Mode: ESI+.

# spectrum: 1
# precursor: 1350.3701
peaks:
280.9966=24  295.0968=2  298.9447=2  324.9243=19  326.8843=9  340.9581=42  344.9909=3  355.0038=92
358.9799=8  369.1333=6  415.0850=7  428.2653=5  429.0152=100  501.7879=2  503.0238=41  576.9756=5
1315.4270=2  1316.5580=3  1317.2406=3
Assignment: Likely siloxane background ion. This scan alone may not settle the call. RT = 1580 s

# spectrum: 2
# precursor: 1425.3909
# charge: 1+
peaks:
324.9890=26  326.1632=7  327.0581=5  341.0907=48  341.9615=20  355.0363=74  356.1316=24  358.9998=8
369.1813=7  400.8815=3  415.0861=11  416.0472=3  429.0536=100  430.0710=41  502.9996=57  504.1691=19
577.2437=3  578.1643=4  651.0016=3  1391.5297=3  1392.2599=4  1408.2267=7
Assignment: Likely siloxane background ion. This scan alone may not settle the call. RT = 1596 s

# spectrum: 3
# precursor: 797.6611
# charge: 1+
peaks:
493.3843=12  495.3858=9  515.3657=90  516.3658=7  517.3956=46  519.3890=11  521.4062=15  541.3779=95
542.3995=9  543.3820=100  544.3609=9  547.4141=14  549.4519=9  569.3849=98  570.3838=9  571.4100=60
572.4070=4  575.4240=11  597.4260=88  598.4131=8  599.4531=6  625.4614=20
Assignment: Ion formula probably C49H90NaO6+. This scan alone may not settle the call. Some main peaks are unassigned, so the spectrum may be mixed. RT = 1593 s

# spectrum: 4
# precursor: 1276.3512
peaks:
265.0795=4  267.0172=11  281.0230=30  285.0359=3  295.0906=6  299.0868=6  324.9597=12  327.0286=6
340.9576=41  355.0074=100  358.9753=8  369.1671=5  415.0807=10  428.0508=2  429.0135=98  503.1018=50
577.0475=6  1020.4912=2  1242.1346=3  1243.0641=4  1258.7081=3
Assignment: Likely siloxane background ion. This scan alone may not settle the call. RT = 1563 s

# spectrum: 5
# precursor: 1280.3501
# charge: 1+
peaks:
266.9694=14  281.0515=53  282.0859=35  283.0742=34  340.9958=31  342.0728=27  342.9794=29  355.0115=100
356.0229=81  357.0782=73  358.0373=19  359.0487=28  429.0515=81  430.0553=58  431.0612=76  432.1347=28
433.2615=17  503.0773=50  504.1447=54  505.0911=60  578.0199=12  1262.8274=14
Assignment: Likely siloxane background ion. This scan alone may not settle the call. RT = 1563 s

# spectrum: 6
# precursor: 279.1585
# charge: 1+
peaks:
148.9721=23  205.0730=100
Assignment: The ion is C16H23O4+. This scan alone may not settle the call. Some main peaks are unassigned, so the spectrum may be mixed. RT = 1568 s

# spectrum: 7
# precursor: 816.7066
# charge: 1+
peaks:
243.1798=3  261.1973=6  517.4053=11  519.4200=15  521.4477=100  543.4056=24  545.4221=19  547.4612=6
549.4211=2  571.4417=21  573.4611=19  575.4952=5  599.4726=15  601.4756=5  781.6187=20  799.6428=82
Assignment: The ion is C51H94NO6+. Some main peaks are unassigned, so the spectrum may be mixed. RT = 1574 s

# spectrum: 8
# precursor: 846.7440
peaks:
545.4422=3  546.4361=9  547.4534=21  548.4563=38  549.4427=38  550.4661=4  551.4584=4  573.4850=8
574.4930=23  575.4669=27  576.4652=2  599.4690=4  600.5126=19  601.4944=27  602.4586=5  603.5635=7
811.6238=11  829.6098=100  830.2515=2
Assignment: The ion is C53H98NO6+. The selected precursor is its M+2 isotope peak. RT = 1600 s

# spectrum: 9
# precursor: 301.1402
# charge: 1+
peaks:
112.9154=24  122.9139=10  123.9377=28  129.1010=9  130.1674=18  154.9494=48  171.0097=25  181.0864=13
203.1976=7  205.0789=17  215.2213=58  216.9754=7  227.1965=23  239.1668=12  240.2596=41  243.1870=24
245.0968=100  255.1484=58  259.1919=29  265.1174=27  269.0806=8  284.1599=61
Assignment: Ion formula probably C16H22NaO4+. This scan alone may not settle the call. Some main peaks are unassigned, so the spectrum may be mixed. RT = 1587 s

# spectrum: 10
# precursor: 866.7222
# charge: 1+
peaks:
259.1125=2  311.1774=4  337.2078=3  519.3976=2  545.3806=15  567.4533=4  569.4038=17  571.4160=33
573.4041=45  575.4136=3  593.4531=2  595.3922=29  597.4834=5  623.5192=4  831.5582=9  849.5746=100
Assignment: The ion is C55H96NO6+. This scan alone may not settle the call. Some main peaks are unassigned, so the spectrum may be mixed. RT = 1555 s

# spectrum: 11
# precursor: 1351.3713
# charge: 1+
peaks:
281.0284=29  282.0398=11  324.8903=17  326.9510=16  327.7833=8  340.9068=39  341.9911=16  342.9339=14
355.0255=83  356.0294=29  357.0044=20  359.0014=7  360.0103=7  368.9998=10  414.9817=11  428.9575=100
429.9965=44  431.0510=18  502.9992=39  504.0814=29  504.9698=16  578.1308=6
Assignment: Likely siloxane background ion. This scan alone may not settle the call. RT = 1580 s

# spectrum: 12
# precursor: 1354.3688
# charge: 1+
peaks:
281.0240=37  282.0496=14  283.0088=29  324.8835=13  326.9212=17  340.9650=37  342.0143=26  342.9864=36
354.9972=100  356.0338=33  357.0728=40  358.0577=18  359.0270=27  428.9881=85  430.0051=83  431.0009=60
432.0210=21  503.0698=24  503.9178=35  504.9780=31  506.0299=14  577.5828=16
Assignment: Likely siloxane background ion. This scan alone may not settle the call. RT = 1582 s

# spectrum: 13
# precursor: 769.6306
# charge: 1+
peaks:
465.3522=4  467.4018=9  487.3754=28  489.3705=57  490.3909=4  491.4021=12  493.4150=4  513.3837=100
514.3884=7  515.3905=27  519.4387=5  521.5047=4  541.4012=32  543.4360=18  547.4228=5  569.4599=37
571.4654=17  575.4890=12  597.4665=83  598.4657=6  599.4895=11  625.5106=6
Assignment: Ion formula probably C47H86NaO6+. This scan alone may not settle the call. Some main peaks are unassigned, so the spectrum may be mixed. RT = 1560 s

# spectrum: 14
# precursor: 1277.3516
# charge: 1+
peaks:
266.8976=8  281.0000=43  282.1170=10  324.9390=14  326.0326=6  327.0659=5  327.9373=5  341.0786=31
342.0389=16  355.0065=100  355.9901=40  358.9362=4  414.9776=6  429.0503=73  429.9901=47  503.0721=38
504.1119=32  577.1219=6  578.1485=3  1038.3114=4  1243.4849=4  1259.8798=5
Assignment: Likely siloxane background ion. This scan alone may not settle the call. RT = 1563 s

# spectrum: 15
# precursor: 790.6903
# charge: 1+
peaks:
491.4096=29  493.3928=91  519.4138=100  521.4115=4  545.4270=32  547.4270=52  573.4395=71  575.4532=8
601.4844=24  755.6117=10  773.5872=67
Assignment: Ion formula probably C49H92NO6+. Some main peaks are unassigned, so the spectrum may be mixed. RT = 1558 s

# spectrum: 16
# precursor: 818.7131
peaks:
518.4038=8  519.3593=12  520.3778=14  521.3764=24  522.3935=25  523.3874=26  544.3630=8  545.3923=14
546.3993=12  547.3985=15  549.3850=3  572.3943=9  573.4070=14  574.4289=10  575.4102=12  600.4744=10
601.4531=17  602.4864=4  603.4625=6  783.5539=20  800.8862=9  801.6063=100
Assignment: The ion is C51H94NO6+. The selected precursor is its M+2 isotope peak. RT = 1570 s

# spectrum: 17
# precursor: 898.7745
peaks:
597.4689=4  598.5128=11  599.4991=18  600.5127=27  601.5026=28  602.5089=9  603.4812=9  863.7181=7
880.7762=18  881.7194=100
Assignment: Ion formula probably C57H102NO6+. The selected precursor is its M+2 isotope peak. RT = 1607 s

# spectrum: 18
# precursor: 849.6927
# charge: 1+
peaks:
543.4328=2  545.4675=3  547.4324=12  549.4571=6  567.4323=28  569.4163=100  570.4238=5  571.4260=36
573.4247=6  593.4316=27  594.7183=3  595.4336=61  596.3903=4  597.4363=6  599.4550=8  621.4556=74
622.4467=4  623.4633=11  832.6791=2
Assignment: Ion formula probably C55H93O6+. This scan alone may not settle the call. RT = 1602 s

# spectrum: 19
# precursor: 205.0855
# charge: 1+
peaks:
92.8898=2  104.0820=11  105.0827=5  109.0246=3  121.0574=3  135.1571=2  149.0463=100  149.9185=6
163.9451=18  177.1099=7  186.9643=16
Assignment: Ion formula probably C12H13O3+. This scan alone may not settle the call. Some main peaks are unassigned, so the spectrum may be mixed. RT = 1561 s

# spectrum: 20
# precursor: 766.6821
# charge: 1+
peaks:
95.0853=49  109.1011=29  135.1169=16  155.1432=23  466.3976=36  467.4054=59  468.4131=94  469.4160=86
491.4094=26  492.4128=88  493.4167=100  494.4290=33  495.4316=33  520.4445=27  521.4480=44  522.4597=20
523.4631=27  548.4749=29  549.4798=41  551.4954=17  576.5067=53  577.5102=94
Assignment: Ion formula probably C47H90NO6+. The selected precursor is its M+2 isotope peak. RT = 1559 s

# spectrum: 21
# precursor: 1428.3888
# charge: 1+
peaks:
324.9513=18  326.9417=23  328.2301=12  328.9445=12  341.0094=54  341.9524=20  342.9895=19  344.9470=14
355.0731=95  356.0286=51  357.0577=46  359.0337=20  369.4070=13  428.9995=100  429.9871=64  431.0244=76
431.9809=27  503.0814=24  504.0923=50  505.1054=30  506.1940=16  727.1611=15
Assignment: Likely siloxane background ion. This scan alone may not settle the call. RT = 1598 s

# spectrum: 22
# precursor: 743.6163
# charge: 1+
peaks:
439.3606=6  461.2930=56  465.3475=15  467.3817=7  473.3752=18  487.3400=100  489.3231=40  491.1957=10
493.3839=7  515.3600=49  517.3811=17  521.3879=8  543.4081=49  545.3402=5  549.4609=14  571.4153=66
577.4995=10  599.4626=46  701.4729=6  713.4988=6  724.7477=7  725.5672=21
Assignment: Ion formula probably C45H84NaO6+. This scan alone may not settle the call. RT = 1556 s

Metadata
Species: Homo sapiens
MS platform: LTQ Velos ETD
Sample: material: blood plasma; clinical group: undiagnosed disease network participant (proband or relative); method: LC-MS/MS lipidomics positive mode
Dataset: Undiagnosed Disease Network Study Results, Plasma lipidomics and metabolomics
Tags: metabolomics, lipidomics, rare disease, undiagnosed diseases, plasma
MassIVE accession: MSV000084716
